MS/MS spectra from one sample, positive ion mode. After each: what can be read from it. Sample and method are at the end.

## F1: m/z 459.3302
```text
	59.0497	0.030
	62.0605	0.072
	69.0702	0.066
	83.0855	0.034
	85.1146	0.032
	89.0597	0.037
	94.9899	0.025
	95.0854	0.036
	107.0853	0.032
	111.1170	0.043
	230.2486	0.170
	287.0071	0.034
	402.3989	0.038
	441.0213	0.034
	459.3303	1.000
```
Tentative composition C23H48NaO7+. This ion alone may not settle the call. tR 271 s.

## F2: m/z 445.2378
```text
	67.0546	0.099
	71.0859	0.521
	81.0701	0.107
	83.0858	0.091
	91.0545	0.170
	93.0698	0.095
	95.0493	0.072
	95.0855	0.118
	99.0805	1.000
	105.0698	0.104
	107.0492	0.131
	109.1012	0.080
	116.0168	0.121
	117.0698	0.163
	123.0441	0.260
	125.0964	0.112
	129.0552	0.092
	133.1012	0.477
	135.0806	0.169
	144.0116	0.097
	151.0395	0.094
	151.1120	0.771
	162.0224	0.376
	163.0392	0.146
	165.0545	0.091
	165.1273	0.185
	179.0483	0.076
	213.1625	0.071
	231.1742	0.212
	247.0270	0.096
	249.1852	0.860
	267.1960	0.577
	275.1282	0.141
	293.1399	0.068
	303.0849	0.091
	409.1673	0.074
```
Ranked ion formulas (unconfirmed): C29H33O4+ 0.82; C21H37N2O6S+ 0.09. If C29H33O4+: main product ions: 275.1282 C16H19O4+, 249.1852 C16H25O2+, 231.1742 C16H23O+, 179.0483 C13H7O+, 165.1273 C11H17O+, 165.0545 C9H9O3+, 163.0392 C9H7O3+, 151.1120 C10H15O+, 151.0395 C8H7O3+, 135.0806 C9H11O+, 133.1012 C10H13+, 129.0552 C6H9O3+, 125.0964 C8H13O+, 123.0441 C7H7O2+, 117.0698 C9H9+, 109.1012 C8H13+, 107.0492 C7H7O+, 105.0698 C8H9+, 99.0805 C6H11O+, 95.0855 C7H11+, 95.0493 C6H7O+, 93.0698 C7H9+, 91.0545 C7H7+, 83.0858 C6H11+, 81.0701 C6H9+, 71.0859 C5H11+, 67.0546 C5H7+. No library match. tR 218 s.

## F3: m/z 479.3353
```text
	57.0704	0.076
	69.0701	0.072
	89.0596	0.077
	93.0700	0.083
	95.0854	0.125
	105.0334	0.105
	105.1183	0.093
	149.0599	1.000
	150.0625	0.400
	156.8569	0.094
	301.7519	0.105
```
By mass alone: 95.0854 C7H11+, 93.0700 C7H9+, 89.0596 C4H9O2+, 69.0701 C5H9+, 57.0704 C4H9+. No confident formula. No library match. tR 318 s.

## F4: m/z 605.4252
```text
	57.0704	0.058 [C4H9+]
	64.0126	0.034
	71.0860	0.066 [C5H11+]
	89.0599	0.214 [C4H9O2+]
	93.0698	0.042 [C7H9+]
	95.0860	0.043 [C7H11+]
	105.0999	0.044
	114.8893	0.038
	133.0862	0.113 [C6H13O3+]
	134.0893	0.044
	168.0185	0.039
	350.1947	0.040
	605.4240	1.000 [precursor]
```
Tentatively Polidocanol, CCCCCCCCCCCCOCCOCCOCCOCCOCCOCCOCCOCCOCCO or a related isomer (C30H62O10, [M+Na]+). This ion alone may not settle the call. Estimated probability 0.65. tR 351 s.

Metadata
Organism: Homo sapiens
Mass spectrometer: Q Exactive
Time: day 25
Treatment: bacteriophage therapy with antibiotics
Clinical group: Staphylococcus aureus device infection
Material: skin swab
Method: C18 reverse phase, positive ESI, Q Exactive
Extract: ethanol-water (1:1)
Project: Bacteriophage
